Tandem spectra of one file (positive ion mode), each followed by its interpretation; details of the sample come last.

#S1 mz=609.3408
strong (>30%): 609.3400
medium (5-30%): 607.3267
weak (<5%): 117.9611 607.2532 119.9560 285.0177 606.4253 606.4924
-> Reads as siloxane background ion. A better scan would help confirm this. Eluted at 11.0 min.

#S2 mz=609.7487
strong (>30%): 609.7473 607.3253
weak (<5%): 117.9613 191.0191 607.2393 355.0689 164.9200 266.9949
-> Reads as siloxane background ion. A better scan would help confirm this. Eluted at 10.4 min.

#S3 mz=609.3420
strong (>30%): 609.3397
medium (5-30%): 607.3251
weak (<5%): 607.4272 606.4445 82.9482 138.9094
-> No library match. Candidate ion formulas, none certain: C36H49O8+ (44% of fragment height). Eluted at 9.8 min.

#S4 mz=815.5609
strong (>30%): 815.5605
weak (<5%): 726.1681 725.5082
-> Best ion formula, uncertain: C44H81NO10P+. What was isolated is the M+1 isotope of that ion. Eluted at 9.7 min.

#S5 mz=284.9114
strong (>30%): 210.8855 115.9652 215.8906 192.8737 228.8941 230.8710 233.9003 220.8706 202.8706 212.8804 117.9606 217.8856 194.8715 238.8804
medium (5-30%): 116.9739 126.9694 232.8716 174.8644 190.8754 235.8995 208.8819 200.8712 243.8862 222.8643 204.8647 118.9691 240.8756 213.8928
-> Reads as inorganic or metal-containing ion. Eluted at 11.0 min.

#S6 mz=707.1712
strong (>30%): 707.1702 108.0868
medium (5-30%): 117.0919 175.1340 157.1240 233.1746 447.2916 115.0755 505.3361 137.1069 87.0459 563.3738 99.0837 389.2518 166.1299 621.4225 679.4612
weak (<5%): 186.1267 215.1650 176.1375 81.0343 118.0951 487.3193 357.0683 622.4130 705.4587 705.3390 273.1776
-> Reads as siloxane background ion. A better scan would help confirm this. Eluted at 9.4 min.

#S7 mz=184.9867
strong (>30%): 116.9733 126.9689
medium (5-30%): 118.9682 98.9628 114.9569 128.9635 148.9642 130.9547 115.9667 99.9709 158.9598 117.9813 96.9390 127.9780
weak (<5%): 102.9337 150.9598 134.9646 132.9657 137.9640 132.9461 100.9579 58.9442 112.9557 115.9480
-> Reads as inorganic or metal-containing ion. Eluted at 10.5 min.

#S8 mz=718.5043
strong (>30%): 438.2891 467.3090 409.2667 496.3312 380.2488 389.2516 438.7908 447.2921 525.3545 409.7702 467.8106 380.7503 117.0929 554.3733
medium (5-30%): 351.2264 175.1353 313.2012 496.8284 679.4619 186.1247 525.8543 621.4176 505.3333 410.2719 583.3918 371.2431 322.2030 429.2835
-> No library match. Candidate ion formulas, none certain: C38H73NO9P+ (77% of fragment height). Small ions: 117.0929 C6H13O2+. Eluted at 9.4 min.

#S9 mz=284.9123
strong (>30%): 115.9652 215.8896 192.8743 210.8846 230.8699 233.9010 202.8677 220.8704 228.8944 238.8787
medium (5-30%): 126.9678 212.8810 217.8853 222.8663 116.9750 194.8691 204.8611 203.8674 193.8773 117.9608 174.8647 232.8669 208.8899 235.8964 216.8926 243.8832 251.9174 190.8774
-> Reads as inorganic or metal-containing ion. Eluted at 10.4 min.

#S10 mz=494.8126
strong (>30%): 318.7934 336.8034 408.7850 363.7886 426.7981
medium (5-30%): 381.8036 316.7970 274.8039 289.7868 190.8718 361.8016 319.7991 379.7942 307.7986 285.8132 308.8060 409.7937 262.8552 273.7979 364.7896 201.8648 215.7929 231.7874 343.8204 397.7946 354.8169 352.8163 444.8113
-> Reads as inorganic or metal-containing ion. Eluted at 10.4 min.

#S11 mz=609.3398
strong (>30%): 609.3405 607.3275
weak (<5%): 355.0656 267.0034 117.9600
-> Best ion formula, uncertain: C34H50NaO8+. A better scan would help confirm this. Eluted at 10.3 min.

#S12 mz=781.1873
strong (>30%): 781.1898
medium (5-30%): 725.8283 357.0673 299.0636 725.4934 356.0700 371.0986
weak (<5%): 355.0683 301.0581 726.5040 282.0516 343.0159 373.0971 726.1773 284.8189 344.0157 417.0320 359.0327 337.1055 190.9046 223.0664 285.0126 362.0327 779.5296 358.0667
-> Reads as siloxane background ion. A better scan would help confirm this. Eluted at 9.9 min.

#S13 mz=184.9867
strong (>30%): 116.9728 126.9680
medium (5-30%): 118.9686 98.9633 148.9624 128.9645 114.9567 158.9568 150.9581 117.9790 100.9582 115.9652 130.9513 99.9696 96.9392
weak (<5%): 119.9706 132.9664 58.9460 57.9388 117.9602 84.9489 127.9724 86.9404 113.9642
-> Reads as inorganic or metal-containing ion. Eluted at 10.9 min.

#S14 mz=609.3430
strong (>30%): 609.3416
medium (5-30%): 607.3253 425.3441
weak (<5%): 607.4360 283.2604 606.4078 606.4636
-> Reads as siloxane background ion. A better scan would help confirm this. Eluted at 8.7 min.

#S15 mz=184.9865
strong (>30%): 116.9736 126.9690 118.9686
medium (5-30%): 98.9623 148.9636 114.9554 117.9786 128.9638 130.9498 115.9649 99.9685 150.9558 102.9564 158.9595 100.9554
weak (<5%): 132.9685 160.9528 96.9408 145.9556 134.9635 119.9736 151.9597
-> Reads as inorganic or metal-containing ion. Eluted at 10.6 min.

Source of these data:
Sample origin: Homo sapiens
Acquired on: maXis
Run details: clinical group: pregnant; method: C18 RP-UHPLC, positive, Bruker maXis Impact; material: rectal swab; treatment: before probiotic supplement
Study: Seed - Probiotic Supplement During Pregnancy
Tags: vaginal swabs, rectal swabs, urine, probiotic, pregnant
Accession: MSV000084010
